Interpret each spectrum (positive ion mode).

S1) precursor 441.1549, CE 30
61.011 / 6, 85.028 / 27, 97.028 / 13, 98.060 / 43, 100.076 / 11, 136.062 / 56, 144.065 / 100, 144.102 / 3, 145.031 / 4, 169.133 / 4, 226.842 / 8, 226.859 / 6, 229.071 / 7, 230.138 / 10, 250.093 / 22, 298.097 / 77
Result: Tentatively CC(=O)NC(CC[S+](C)CC1OC(n2cnc3c(N)ncnc32)C(O)C1O)C(=O)O (C17H25N6O6S, [M]+). Likely class: 5'-deoxyribonucleosides. (p = 0.66).
Peak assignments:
  61.011: C2H5S+
  85.028: C4H5O2+
  97.028: C5H5O2+
  98.060: C5H8NO+
  100.076: C5H10NO+
  136.062: C5H6N5+
  144.065: C6H10NO3+
  230.138: C11H20NO4+
  250.093: C10H12N5O3+
  298.097: C11H16N5O3S+
Chance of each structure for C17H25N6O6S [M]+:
  66% CC(=O)NC(CC[S+](C)CC1OC(n2cnc3c(N)ncnc32)C(O)C1O)C(=O)O
  3% C[S+](CCCC(=O)NCC(=O)O)CC1OC(n2cnc3c(N)ncnc32)C(O)C1O (in silico)
  31% none of these

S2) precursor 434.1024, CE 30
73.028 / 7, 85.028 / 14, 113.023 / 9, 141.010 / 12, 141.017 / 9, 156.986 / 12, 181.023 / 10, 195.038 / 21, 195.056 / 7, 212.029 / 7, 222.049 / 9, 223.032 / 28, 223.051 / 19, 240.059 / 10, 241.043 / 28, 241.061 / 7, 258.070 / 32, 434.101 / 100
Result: Losses from the precursor: C6H8O6 to 258.070. Small ions: 113.023 C5H5O3+, 85.028 C4H5O2+, 73.028 C3H5O2+. No formula scored well. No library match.

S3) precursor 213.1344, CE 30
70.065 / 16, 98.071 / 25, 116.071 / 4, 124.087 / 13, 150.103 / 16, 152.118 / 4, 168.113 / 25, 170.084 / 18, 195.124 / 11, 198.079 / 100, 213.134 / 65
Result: Likely formula C9H16N4O2 ([M+H]+, ion C9H17N4O2+).

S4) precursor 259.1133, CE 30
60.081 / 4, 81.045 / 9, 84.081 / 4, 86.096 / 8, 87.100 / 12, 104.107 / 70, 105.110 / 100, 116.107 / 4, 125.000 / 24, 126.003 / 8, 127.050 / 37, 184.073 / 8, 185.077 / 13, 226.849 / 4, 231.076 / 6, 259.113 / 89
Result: The ion is C8H21NO6P+. The selected precursor is its M+1 isotope peak.

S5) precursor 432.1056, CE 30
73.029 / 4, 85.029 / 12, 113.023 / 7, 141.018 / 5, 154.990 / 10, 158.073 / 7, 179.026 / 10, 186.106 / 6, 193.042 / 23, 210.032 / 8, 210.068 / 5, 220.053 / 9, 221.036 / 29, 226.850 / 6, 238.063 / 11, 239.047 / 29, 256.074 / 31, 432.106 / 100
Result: Losses from the precursor: C6H8O6 to 256.074. Small ions: 141.018 C6H5O4+, 113.023 C5H5O3+, 85.029 C4H5O2+, 73.029 C3H5O2+. Formula candidates: C18H23ClNO9+ 0.13. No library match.

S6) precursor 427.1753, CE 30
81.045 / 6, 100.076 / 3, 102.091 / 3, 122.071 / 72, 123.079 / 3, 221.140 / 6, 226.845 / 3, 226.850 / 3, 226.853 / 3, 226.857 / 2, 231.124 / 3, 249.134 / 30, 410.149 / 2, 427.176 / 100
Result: Formula candidates: C17H27N6O5S+ 0.52; C25H23N4O3+ 0.21. The first would be C17H26N6O5S as [M+H]+. Assuming C17H27N6O5S+: peaks explained: 249.134 C12H17N4O2+, 231.124 C12H15N4O+, 122.071 C6H8N3+, 102.091 C5H12NO+, 81.045 C4H5N2+. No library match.

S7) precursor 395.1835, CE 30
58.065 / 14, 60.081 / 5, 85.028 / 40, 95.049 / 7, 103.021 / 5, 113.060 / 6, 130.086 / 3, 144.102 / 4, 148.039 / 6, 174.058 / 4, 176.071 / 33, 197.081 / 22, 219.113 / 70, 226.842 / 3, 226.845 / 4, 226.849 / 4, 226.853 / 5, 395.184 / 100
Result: Small ions: 144.102 C7H14NO2+, 113.060 C6H9O2+, 95.049 C6H7O+, 85.028 C4H5O2+, 60.081 C3H10N+, 58.065 C3H8N+. No formula scored well. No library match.

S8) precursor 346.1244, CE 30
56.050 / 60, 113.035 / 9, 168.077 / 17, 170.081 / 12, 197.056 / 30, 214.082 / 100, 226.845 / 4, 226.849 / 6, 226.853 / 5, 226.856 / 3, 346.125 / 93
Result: Tentatively 3-(3-amino-3-carboxypropyl)uridine, NC(CCn1c(=O)ccn(C2OC(CO)C(O)C2O)c1=O)C(=O)O (C13H19N3O8, [M+H]+). (p = 0.65).
Peak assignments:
  56.050: C3H6N+
  113.035: C4H5N2O2+
  168.077: C7H10N3O2+
  170.081: C8H12NO3+
  197.056: C8H9N2O4+
  214.082: C8H12N3O4+
  346.125: C13H20N3O8+ precursor
Chance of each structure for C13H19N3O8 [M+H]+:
  65% 3-(3-amino-3-carboxypropyl)uridine, NC(CCn1c(=O)ccn(C2OC(CO)C(O)C2O)c1=O)C(=O)O
  35% none of these

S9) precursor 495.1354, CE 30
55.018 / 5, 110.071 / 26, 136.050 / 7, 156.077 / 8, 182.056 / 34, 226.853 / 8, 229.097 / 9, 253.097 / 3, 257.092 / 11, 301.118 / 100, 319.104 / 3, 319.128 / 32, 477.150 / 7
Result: Small ions: 156.077 C6H10N3O2+, 110.071 C5H8N3+, 55.018 C3H3O+. Formula candidates: C20H23N4O11+ 0.46. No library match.

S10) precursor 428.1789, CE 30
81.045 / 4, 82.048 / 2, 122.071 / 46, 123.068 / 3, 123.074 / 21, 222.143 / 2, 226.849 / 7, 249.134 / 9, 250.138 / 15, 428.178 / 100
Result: Small ions: 122.071 C6H8N3+, 81.045 C4H5N2+. No formula scored well. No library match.

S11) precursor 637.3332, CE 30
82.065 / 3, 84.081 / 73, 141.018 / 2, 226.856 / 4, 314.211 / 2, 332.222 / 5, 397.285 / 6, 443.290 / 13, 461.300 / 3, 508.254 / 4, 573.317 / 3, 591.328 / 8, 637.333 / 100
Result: Losses from the precursor: CH2O2 to 591.328. Formula candidates: C32H49N2O11+ 0.61; C33H53N2O6S2+ 0.08. Assuming C32H49N2O11+: fragments: 591.328 C31H47N2O9+, 573.317 C31H45N2O8+, 508.254 C26H38NO9+, 443.290 C26H39N2O4+, 397.285 C25H37N2O2+, 332.222 C20H30NO3+, 84.081 C5H10N+. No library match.

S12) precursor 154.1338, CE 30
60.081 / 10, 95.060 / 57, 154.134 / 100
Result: [M]+ of C8H16N3; a weak lead is 2-(1H-imidazol-5-yl)ethyl-trimethylazanium, C[N+](C)(C)CCc1cnc[nH]1 or something close to it. (p = 0.51).
Peak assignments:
  60.081: C3H10N+
  95.060: C5H7N2+
  154.134: C8H16N3+ precursor
Chance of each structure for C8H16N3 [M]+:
  38% 2-(1H-imidazol-5-yl)ethyl-trimethylazanium, C[N+](C)(C)CCc1cnc[nH]1
  62% none of these

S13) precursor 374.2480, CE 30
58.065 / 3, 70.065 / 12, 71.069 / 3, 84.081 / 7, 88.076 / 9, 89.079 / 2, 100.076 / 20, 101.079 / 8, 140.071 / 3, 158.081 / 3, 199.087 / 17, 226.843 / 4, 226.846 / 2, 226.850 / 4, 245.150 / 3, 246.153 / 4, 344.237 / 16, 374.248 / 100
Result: Tentative composition C17H33N4O5+. The selected precursor is its M+1 isotope peak. (p = 0.90).

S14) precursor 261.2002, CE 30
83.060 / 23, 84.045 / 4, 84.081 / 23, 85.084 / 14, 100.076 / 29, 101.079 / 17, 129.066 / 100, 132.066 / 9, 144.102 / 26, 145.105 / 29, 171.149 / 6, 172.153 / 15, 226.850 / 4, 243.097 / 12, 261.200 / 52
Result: Likely formula C12H25N3O3 ([M+H]+, ion C12H26N3O3+). Likely class: Carboxylic acids and derivatives. The selected precursor is its M+1 isotope peak. (p = 0.92).

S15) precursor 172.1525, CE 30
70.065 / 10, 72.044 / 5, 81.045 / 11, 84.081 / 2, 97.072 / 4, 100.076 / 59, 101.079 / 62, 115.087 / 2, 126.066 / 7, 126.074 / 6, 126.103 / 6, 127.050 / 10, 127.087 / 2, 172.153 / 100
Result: The ion is C9H19N2O+. The selected precursor is its M+1 isotope peak.

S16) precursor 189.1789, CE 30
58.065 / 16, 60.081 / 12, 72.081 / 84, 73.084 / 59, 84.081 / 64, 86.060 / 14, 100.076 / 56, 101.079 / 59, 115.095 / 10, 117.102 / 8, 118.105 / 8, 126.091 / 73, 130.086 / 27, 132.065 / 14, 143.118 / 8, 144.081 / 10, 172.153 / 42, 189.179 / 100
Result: The ion is C9H22N3O+. The selected precursor is its M+1 isotope peak.

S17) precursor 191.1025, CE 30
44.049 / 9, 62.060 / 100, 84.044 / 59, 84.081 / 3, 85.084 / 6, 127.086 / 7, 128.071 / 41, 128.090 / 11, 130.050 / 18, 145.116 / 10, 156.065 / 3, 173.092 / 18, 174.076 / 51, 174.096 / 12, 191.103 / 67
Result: Tentatively n5-(2-hydroxyethyl)-l-glutamine, NC(CCC(=O)NCCO)C(=O)O (C7H14N2O4, [M+H]+). Likely class: Carboxylic acids and derivatives. (p = 0.63).
Peak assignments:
  44.049: C2H6N+
  62.060: C2H8NO+
  84.044: C4H6NO+
  127.086: C6H11N2O+
  128.071: C6H10NO2+
  130.050: C5H8NO3+
  173.092: C7H13N2O3+
  174.076: C7H12NO4+
  191.103: C7H15N2O4+ precursor
Chance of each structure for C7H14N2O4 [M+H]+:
  63% n5-(2-hydroxyethyl)-l-glutamine, NC(CCC(=O)NCCO)C(=O)O
  12% 2-amino-5-(2-aminoethoxy)-5-oxopentanoic acid, NCCOC(=O)CCC(N)C(=O)O
  25% none of these

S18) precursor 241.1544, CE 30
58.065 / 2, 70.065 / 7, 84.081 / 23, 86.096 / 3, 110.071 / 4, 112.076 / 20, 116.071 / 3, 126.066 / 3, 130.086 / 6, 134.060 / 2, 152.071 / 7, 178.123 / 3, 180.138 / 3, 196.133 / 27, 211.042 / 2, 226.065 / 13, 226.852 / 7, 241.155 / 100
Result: Tentative composition C12H21N2O3+. Likely class: Carboxylic acids and derivatives. (p = 0.83).
Peak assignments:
  58.065: C3H8N+
  70.065: C4H8N+
  84.081: C5H10N+
  86.096: C5H12N+
  112.076: C6H10NO+
  116.071: C5H10NO2+
  130.086: C6H12NO2+
  152.071: C8H10NO2+
  178.123: C11H16NO+
  180.138: C11H18NO+
  196.133: C11H18NO2+
  241.155: C12H21N2O3+ precursor

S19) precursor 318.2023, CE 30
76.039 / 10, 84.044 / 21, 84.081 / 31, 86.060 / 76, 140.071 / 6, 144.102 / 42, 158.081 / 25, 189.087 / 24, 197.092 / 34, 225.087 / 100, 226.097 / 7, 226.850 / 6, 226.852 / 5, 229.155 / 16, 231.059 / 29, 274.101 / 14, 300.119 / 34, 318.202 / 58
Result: Small ions: 158.081 C7H12NO3+, 144.102 C7H14NO2+, 140.071 C7H10NO2+, 86.060 C4H8NO+, 84.081 C5H10N+, 84.044 C4H6NO+, 76.039 C2H6NO2+. No formula scored well. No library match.

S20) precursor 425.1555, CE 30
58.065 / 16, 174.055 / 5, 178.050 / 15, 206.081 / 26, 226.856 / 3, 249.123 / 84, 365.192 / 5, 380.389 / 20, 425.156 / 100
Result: Losses from the precursor: C6H8O6 to 249.123. Formula candidates: C19H25N2O9+ 0.73. The first would be C19H24N2O9 as [M+H]+. Assuming C19H25N2O9+: fragment formulas: 249.123 C13H17N2O3+, 206.081 C11H12NO3+, 178.050 C9H8NO3+, 174.055 C10H8NO2+, 58.065 C3H8N+. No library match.

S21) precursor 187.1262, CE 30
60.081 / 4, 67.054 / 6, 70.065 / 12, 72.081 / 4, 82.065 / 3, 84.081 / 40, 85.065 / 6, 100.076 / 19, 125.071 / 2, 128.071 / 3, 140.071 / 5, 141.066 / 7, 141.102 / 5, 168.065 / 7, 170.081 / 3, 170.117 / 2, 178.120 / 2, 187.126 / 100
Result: Small ions: 84.081 C5H10N+, 82.065 C5H8N+, 72.081 C4H10N+, 70.065 C4H8N+, 67.054 C5H7+, 60.081 C3H10N+. No formula scored well. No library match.

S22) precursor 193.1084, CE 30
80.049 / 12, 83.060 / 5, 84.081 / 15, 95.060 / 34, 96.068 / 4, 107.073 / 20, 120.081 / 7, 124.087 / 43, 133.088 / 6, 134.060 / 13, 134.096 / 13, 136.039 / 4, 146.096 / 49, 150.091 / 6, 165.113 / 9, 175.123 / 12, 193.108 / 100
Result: Tentative composition C9H13N4O+. Another ion of the same compound would help confirm this. (p = 0.90).
Peak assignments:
  80.049: C5H6N+
  83.060: C4H7N2+
  84.081: C5H10N+
  95.060: C5H7N2+
  107.073: C7H9N+•
  120.081: C8H10N+
  124.087: C6H10N3+
  134.060: C8H8NO+
  165.113: C8H13N4+
  193.108: C9H13N4O+ precursor

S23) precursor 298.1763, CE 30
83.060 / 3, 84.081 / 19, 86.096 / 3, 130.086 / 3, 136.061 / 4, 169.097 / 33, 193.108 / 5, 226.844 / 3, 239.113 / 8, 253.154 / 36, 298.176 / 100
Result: Tentative composition C14H24N3O4+. Another ion of the same compound would help confirm this. (p = 0.65).
Peak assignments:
  83.060: C4H7N2+
  84.081: C5H10N+
  86.096: C5H12N+
  130.086: C6H12NO2+
  169.097: C8H13N2O2+
  253.154: C13H21N2O3+
  298.176: C14H24N3O4+ precursor

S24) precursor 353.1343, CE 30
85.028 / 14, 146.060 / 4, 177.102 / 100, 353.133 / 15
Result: Likely cotinine-glucuronide, CN1C(=O)CCC1c1ccc[n+](C2OC(C(=O)[O-])C(O)C(O)C2O)c1 (C16H20N2O7, [M+H]+). (p = 0.76).
Peak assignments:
  85.028: C4H5O2+
  146.060: C9H8NO+
  177.102: C10H13N2O+
  353.133: C16H21N2O7+ precursor
Chance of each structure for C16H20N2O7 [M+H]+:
  76% cotinine-glucuronide, CN1C(=O)CCC1c1ccc[n+](C2OC(C(=O)[O-])C(O)C(O)C2O)c1
  24% none of these

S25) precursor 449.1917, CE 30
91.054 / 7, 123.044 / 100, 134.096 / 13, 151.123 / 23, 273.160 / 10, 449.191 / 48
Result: Formula candidates: C22H29N2O8+ 0.78. The first would be C22H28N2O8 as [M+H]+. Assuming C22H29N2O8+: fragment formulas: 273.160 C16H21N2O2+, 151.123 C9H15N2+, 134.096 C9H12N+, 123.044 C7H7O2+, 91.054 C7H7+. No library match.
